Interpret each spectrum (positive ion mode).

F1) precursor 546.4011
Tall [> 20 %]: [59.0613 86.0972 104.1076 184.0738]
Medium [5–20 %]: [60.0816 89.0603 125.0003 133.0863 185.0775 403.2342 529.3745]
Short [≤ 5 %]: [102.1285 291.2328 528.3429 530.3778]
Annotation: By mass alone: 104.1076 C5H14NO+, 89.0603 C4H9O2+, 86.0972 C5H12N+, 60.0816 C3H10N+, 59.0613 C2H7N2+. Possible markers: 104.1076 (choline). Eluted at 226 s.

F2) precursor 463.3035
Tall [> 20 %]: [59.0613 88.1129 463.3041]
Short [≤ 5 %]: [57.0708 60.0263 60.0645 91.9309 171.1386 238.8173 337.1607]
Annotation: Composition C25H44NaO6+; not identified further. This ion alone may not settle the call. Eluted at 221 s.

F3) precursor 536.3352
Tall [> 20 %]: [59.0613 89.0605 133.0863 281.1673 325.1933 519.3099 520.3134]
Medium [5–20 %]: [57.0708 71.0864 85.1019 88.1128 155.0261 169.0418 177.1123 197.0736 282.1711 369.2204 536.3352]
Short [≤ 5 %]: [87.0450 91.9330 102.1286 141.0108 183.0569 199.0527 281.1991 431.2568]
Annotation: Mass differences fit NH3 to 519.3099. By mass alone: 89.0605 C4H9O2+, 88.1128 C5H14N+, 85.1019 C6H13+, 71.0864 C5H11+, 59.0613 C2H7N2+, 57.0708 C4H9+. Possible markers: 89.0605 (polyethylene glycol unit). Eluted at 224 s.

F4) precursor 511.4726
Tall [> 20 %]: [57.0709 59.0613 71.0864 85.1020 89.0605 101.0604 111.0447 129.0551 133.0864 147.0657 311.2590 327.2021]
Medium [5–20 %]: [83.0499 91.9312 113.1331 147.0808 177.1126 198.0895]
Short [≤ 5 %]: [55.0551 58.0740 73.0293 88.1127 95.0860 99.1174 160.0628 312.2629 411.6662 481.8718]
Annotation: Ion formula probably C32H63O4+. Eluted at 229 s.
Assigned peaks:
55.0551 = C4H7+
57.0709 = C4H9+
71.0864 = C5H11+
83.0499 = C5H7O+
85.1020 = C6H13+
99.1174 = C7H15+
101.0604 = C5H9O2+
111.0447 = C6H7O2+
113.1331 = C8H17+
129.0551 = C6H9O3+
147.0657 = C6H11O4+
147.0808 = C10H11O+
311.2590 = C19H35O3+

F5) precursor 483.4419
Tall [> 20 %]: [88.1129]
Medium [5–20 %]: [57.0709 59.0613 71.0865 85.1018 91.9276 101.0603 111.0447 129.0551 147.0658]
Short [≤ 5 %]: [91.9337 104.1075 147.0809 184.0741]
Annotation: Composition C30H59O4+; not identified further. This scan alone may not settle the call. Some main peaks are unassigned, so the spectrum may be mixed. Eluted at 224 s.

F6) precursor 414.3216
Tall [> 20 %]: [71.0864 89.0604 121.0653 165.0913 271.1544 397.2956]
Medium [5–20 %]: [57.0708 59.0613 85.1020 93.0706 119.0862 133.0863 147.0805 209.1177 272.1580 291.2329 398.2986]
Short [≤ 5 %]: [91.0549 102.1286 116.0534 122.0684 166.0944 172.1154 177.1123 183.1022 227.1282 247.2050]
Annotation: C23H44NO5+; most likely C23H40O5 as [M+NH4]+. No structure assigned. Eluted at 224 s.
Possible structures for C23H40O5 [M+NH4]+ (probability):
CCCCCCC(C)(C)c1ccc(OCCOCCOCCOCCO)cc1, p=0.30
other, p=0.70
Assigned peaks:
57.0708 = C4H9+
71.0864 = C5H11+
85.1020 = C6H13+
93.0706 = C7H9+
119.0862 = C9H11+
121.0653 = C8H9O+
147.0805 = C10H11O+
165.0913 = C10H13O2+
209.1177 = C12H17O3+
271.1544 = C14H23O5+
397.2956 = C23H41O5+ (NH3 lost)

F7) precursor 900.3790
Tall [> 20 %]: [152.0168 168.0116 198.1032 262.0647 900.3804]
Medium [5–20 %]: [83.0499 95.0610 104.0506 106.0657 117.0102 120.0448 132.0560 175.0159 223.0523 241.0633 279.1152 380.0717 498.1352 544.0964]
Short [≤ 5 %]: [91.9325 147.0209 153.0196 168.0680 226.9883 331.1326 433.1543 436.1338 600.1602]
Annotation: By mass alone: 132.0560 C7H6N3+, 106.0657 C7H8N+, 104.0506 C7H6N+, 95.0610 C5H7N2+. Eluted at 227 s.

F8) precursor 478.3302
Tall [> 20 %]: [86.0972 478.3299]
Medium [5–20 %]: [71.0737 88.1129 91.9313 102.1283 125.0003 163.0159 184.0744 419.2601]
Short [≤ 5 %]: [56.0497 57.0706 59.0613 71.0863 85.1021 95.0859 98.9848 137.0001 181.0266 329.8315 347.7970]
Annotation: Probably LPC 16:0, C24H50NO7P, as [M+H-H2O]+. Eluted at 232 s.
Assigned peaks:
71.0863 = C5H11+
86.0972 = C5H12N+
88.1129 = C5H14N+
95.0859 = C7H11+
102.1283 = C6H16N+
125.0003 = C2H6O4P+
163.0159 = C5H8O4P+
181.0266 = C5H10O5P+
419.2601 = C21H40O6P+ (C3H9N lost)
478.3299 = C24H49NO6P+ precursor

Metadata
Source: Homo sapiens
MS platform: Q-Exactive
Preparation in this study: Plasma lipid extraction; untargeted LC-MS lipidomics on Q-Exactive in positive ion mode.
Clinical group: early-stage lung cancer
Material: plasma
Method: positive mode LC-MS, Q-Exactive
Data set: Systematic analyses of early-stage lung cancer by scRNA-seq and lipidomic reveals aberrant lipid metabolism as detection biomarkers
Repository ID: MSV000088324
